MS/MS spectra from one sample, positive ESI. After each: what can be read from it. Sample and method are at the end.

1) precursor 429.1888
strong (>30%): 119.0850 [C9H11+] 133.0640 [C9H9O+]
medium (5-30%): 101.0609 105.0696 [C8H9+] 107.0861 [C8H11+] 134.0655 135.0784 147.0623 149.0587 [C9H9O2+] 151.0744 [C9H11O2+]
Interpretation: Best ion formula, uncertain: C24H29O7+. Retention 252 s.

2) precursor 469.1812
strong (>30%): 133.0640 [C9H9O+] 469.1782 [C24H30NaO8+ (precursor)]
medium (5-30%): 87.0463 135.1456 137.0634 140.0644 157.0991 283.0970 [C17H15O4+] 295.0774 [C12H16NaO7+] 299.0790
Interpretation: Best ion formula, uncertain: C24H30NaO8+. A better scan would help confirm this. Retention 253 s.
Ranked candidates for C24H30O8 [M+Na]+: Desaspidin, CCCC(=O)C1=C(O)C(Cc2c(OC)cc(O)c(C(=O)CCC)c2O)=C(O)C(C)(C)C1=O: 0.16; Flavaspidic acid, CCCC(=O)C1=C(O)C(Cc2c(O)c(C)c(O)c(C(=O)CCC)c2O)=C(O)C(C)(C)C1=O: 0.03; Phloraspidinol, CCCC(=O)c1c(O)cc(OC)c(Cc2c(O)c(C(=O)CCC)c(O)c(C)c2OC)c1O: 0.03; something else: 0.78

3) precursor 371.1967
strong (>30%): 215.0819 [C12H11N2O2+] 271.1442 [C16H19N2O2+] 371.1962 [C21H27N2O4+ (precursor)]
medium (5-30%): 211.0510 [C12H7N2O2+] 229.9205 235.1244 237.1045 253.1334 [C16H17N2O+] 255.1126 [C15H15N2O2+] 266.9883
Interpretation: Best ion formula, uncertain: C21H27N2O4+. A better scan would help confirm this. Retention 254 s.

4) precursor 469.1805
strong (>30%): 133.0627 [C7H10NaO+] 319.1096 469.1794 [C24H30NaO8+ (precursor)]
medium (5-30%): 107.1466 134.0675 161.0627 194.0786 301.1796 [C19H25O3+] 320.1153 444.2568
Interpretation: Best ion formula, uncertain: C24H30NaO8+. A better scan would help confirm this. Retention 265 s.
Ranked candidates for C24H30O8 [M+Na]+: Desaspidin, CCCC(=O)C1=C(O)C(Cc2c(OC)cc(O)c(C(=O)CCC)c2O)=C(O)C(C)(C)C1=O: 0.14; Flavaspidic acid, CCCC(=O)C1=C(O)C(Cc2c(O)c(C)c(O)c(C(=O)CCC)c2O)=C(O)C(C)(C)C1=O: 0.03; Phloraspidinol, CCCC(=O)c1c(O)cc(OC)c(Cc2c(O)c(C(=O)CCC)c(O)c(C)c2OC)c1O: 0.03; something else: 0.80

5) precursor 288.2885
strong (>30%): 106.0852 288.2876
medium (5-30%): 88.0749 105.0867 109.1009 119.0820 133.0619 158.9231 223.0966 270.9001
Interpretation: Best ion formula, uncertain: C17H38NO2+. Retention 267 s.

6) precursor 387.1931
strong (>30%): 175.0150 [C6H8O4P+] 331.1296 [C15H24O6P+ (loss of C4H8)]
medium (5-30%): 227.0456 [C10H12O4P+] 231.0768 [C10H16O4P+] 275.0665 [C11H16O6P+]
weak (<5%): 147.1162 176.0178 193.0247 332.1322 387.1913 [C19H32O6P+ (precursor)]
Interpretation: Best ion formula, uncertain: C19H32O6P+. Retention 291 s.
Ranked candidates for C19H31O6P [M+H]+: CC(C)(C)c1ccc(OP2(=O)OCC(CO)(CO)CO2)c(C(C)(C)C)c1 (in silico): 0.18; something else: 0.82

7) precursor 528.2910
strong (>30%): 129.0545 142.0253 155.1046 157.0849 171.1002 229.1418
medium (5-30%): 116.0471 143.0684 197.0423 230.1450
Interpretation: No confident match or formula. Retention 326 s.

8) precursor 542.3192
strong (>30%): 146.9808 [C2H5NaO4P+] 184.0714 337.2724 483.2452 [C23H41NaO7P+ (loss of C3H9N)]
medium (5-30%): 109.1009 [C8H13+] 133.0624 [C7H10NaO+] 240.0979 338.2742 484.2491 542.3200 [C26H50NNaO7P+ (precursor)]
Interpretation: Best ion formula, uncertain: C26H50NNaO7P+. Retention 331 s.

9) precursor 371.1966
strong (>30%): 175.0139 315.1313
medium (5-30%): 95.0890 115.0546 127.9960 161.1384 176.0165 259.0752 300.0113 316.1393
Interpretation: Best ion formula, uncertain: C21H27N2O4+. A better scan would help confirm this. Retention 333 s.

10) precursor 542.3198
strong (>30%): 104.1060 [C5H14NO+] 483.2465 [C23H41NaO7P+ (loss of C3H9N)]
medium (5-30%): 146.9804 [C2H5NaO4P+] 184.0722 337.2720 338.2729 484.2475 542.3220 [C26H50NNaO7P+ (precursor)]
weak (<5%): 485.2515 520.3369
Interpretation: Likely formula C26H50NO7P ([M+Na]+, ion C26H50NNaO7P+). Likely class: Glycerophospholipids. Retention 340 s.

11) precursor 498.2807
strong (>30%): 184.0721 313.2723 [C19H37O3+]
medium (5-30%): 98.9837 [H4O4P+] 155.0099 [C3H8O5P+] 173.0184 239.2355 [C16H31O+] 314.2755 315.2763 326.2675 [C19H36NO3+]
weak (<5%): 393.2393 [C19H38O6P+]
Interpretation: Likely the lipid LPS 16:0 (C22H44NO9P, [M+H]+). Retention 343 s.

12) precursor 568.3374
strong (>30%): 184.0717
medium (5-30%): 104.1069 [C5H14NO+] 146.9779 183.9840 185.0773 207.0345 387.2880 [C25H39O3+] 550.3201 551.3416 568.3367 [C30H51NO7P+ (precursor)]
Interpretation: A weak lead: LPC 22:6, C30H50NO7P, [M+H]+. Retention 347 s.

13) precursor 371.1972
strong (>30%): 175.0143 [C6H8O4P+] 315.1333 [C15H24O5P+ (loss of C4H8)]
medium (5-30%): 147.1149 176.0176 231.0775 [C10H16O4P+] 259.0708 [C11H16O5P+] 316.1370
weak (<5%): 187.0139 229.0608 241.0634
Interpretation: Likely formula C19H31O5P ([M+H]+, ion C19H32O5P+). Retention 351 s.
Ranked candidates for C19H31O5P [M+H]+: CC1(CO)COP(=O)(Oc2ccc(C(C)(C)C)cc2C(C)(C)C)OC1 (in silico): 0.15; something else: 0.85

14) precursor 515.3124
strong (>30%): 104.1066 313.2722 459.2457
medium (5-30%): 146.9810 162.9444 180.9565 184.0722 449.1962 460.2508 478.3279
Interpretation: Best ion formula, uncertain: C26H47N2O6S+. This ion alone may not settle the call. Some main peaks are unassigned, so the spectrum may be mixed. Retention 356 s.

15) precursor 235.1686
strong (>30%): 179.1052 [C11H15O2+ from *c1cc(C=O)cc(C(C)(C)C)c1O] 235.1679 [C15H23O2+ (precursor)]
medium (5-30%): 123.0439 [C7H7O2+] 163.0751 [C10H11O2+ (loss of C5H12)] 180.1090 219.1363 [C14H19O2+ (loss of CH4)]
weak (<5%): 95.0490 107.0492 177.0880 205.1187
Interpretation: Likely 3,5-Ditert-butyl-4-hydroxybenzaldehyde, CC(C)(C)c1cc(C=O)cc(C(C)(C)C)c1O (C15H22O2, [M+H]+). Retention 365 s.
Ranked candidates for C15H22O2 [M+H]+: 3,5-Ditert-butyl-4-hydroxybenzaldehyde, CC(C)(C)c1cc(C=O)cc(C(C)(C)C)c1O: 0.88; 3,5-Di-tert-butylsalicylaldehyde, CC(C)(C)c1cc(C=O)c(O)c(C(C)(C)C)c1: 0.05; something else: 0.07

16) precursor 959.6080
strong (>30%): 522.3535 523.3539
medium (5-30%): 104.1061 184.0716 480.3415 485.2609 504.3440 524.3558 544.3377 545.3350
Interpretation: The ion is C46H93N2O14P2+. A better scan would help confirm this. Some main peaks are unassigned, so the spectrum may be mixed. Retention 371 s.

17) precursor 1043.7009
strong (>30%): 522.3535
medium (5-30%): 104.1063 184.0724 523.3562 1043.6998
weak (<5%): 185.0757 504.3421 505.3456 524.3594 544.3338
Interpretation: The ion is C52H105N2O14P2+. Some main peaks are unassigned, so the spectrum may be mixed. Retention 372 s.

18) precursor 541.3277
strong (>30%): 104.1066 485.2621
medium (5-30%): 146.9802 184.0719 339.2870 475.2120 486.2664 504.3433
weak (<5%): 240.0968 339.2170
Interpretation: Losses from the precursor: C4H8 to 485.2621. Fragments with one fitting formula: 104.1066 C5H14NO+. Often a marker: 104.1066 (choline); isomers are possible. Retention 372 s.

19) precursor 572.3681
strong (>30%): 184.0719
medium (5-30%): 169.0942 171.0930 185.0769 193.1272 203.1743 207.9965 228.0103 367.2806 [C22H39O4+] 389.3097
Interpretation: Best ion formula, uncertain: C30H55NO7P+. A better scan would help confirm this. Retention 379 s.

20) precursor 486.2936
strong (>30%): 443.2511 [C21H41NaO6P+ (loss of C2H5N)]
medium (5-30%): 170.0830 176.9909 [C3H7NaO5P+] 184.0727 195.0008 [C3H9NaO6P+] 223.1144 363.2793 425.2392 [C21H39NaO5P+ (loss of C2H7NO)] 444.2574 445.2556
Interpretation: A weak lead: LPE O-18:2, C23H46NO6P, [M+Na]+. Retention 385 s.

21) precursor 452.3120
strong (>30%): 280.2981 [C19H38N+]
medium (5-30%): 155.0087 [C3H8O5P+] 281.3034 298.3089 [C19H40NO+] 299.3119 378.2755 [C19H41NO4P+ (loss of C3H6O2)] 434.3023 [C22H45NO5P+ (loss of H2O)] 452.3116 [C22H47NO6P+ (precursor)]
weak (<5%): 98.9838 282.3024
Interpretation: A weak lead: LPE O-17:1, C22H46NO6P, [M+H]+. Retention 387 s.

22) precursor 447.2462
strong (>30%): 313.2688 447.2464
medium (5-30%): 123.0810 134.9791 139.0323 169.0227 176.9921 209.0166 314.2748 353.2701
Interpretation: Best ion formula, uncertain: C20H41NaO7P+. A better scan would help confirm this. Retention 399 s.

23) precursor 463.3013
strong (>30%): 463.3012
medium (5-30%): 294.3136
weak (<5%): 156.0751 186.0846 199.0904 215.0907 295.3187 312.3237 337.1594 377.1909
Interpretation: Best ion formula, uncertain: C25H44NaO6+. This ion alone may not settle the call. Retention 412 s.

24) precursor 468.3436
strong (>30%): 98.9852 124.0148 [C2H7NO3P+] 142.0248 [C2H9NO4P+] 155.0092 [C3H8O5P+] 169.0261 [C4H10O5P+] 173.0186 294.3153 [C20H40N+] 327.3216 339.2861 [C21H39O3+] 465.3087
Interpretation: Best ion formula, uncertain: C23H51NO6P+. Retention 416 s.

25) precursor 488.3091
strong (>30%): 176.9907 [C3H7NaO5P+] 445.2668 [C21H43NaO6P+ (loss of C2H5N)] 446.2700
medium (5-30%): 136.9301 210.9673 228.9769 294.3121 [C20H40N+] 427.2552 [C21H41NaO5P+ (loss of C2H7NO)] 461.2264 488.3073 [C23H48NNaO6P+ (precursor)]
Interpretation: A weak lead: LPE O-18:1, C23H48NO6P, [M+Na]+. Retention 421 s.

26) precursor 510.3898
strong (>30%): 104.1060 [C5H14NO+] 184.0720 508.3303 510.3906 [C26H57NO6P+ (precursor)]
medium (5-30%): 125.0001 [C2H6O4P+] 166.0661 367.3140 449.2355 469.1647 507.3241
Interpretation: A weak lead: LPC O-18:0, C26H56NO6P, [M+H]+. Retention 423 s.

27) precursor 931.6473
strong (>30%): 466.3271
medium (5-30%): 294.3138 [C20H40N+] 295.3145 312.3228 [C20H42NO+] 448.3162 467.3293 468.3384
weak (<5%): 155.0096 [C3H8O5P+] 423.2826 449.3181
Interpretation: Best ion formula, uncertain: C46H97N2O12P2+. Retention 424 s.

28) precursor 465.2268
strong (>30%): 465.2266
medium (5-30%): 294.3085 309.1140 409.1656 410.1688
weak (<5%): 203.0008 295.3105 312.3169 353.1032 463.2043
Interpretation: Losses from the precursor: C4H8 to 409.1656. Retention 435 s.

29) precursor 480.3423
strong (>30%): 308.3289 [C21H42N+] 478.3186
medium (5-30%): 184.0747 326.3397 [C21H44NO+] 339.2905 [C21H39O3+] 340.2908 341.3047 [C21H41O3+] 365.3080 477.3174 480.3428 [C24H51NO6P+ (precursor)]
Interpretation: A weak lead: LPE O-19:1, C24H50NO6P, [M+H]+. A better scan would help confirm this. Retention 442 s.

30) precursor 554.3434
strong (>30%): 369.3351 [C23H45O3+]
medium (5-30%): 155.0092 [C3H8O5P+] 173.0195 [C3H10O6P+] 370.3371 382.3282 [C23H44NO3+] 449.3021 [C23H46O6P+]
weak (<5%): 98.9842 106.0505 [C3H8NO3+] 242.0430 383.3307
Interpretation: Likely the lipid LPS 20:0 (C26H52NO9P, [M+H]+). Retention 451 s.

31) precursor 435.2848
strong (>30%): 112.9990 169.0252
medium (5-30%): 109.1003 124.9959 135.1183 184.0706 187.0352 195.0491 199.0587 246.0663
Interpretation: Best ion formula, uncertain: C22H44O6P+. A better scan would help confirm this. Retention 454 s.

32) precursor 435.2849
strong (>30%): 112.9995 [CH6O4P+] 169.0252 [C4H10O5P+]
medium (5-30%): 61.9723 94.9910 163.0145 [C5H8O4P+] 170.0268 195.1213 319.2572 321.2421 [C20H33O3+] 433.3302
Interpretation: Best ion formula, uncertain: C22H44O6P+. A better scan would help confirm this. Retention 457 s.

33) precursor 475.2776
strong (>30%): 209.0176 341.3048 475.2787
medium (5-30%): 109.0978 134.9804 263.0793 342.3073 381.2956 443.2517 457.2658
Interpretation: [M+Na]+ of C22H45O7P; a weak lead is CCCCCCCCCCCCCCCCCC(=O)OCC(O)COP(=O)(O)OC or something close to it. Retention 459 s.

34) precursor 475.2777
strong (>30%): 134.9815 [CH5NaO4P+] 341.3039 [C21H41O3+] 475.2782 [C22H45NaO7P+ (precursor)]
medium (5-30%): 176.9921 [C3H7NaO5P+] 209.0176 [C4H11NaO6P+] 341.3509 342.3095 381.2935 [C21H42NaO4+ (loss of CH3O3P)] 443.2453 457.2623
Interpretation: Likely formula C22H45O7P ([M+Na]+, ion C22H45NaO7P+). Retention 464 s.
Ranked candidates for C22H45O7P [M+Na]+: CCCCCCCCCCCCCCCCCC(=O)OCC(O)COP(=O)(O)OC: 0.44; (2-methoxy-3-phosphonooxypropyl) octadecanoate, CCCCCCCCCCCCCCCCCC(=O)OCC(COP(=O)(O)O)OC: 0.04; something else: 0.52

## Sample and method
Sample origin: Homo sapiens
Mass spectrometer: maXis
Material: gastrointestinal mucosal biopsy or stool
Method: organic extract, maXis
Project: Human dataset
